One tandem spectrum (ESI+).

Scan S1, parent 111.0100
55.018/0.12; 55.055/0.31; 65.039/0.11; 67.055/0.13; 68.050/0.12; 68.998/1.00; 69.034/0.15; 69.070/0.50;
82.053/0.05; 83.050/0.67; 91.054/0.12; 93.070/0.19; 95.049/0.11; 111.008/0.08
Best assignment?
By mass alone: 55.018 C3H3O+. No confident formula. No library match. Elutes at 125 s.

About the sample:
The study covers: Bacteria, Fungi
MS platform: Q Exactive Plus
Material: building material coupon swab
Setting: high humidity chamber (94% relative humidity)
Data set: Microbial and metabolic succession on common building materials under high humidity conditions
Tags: metabolomics, built environment
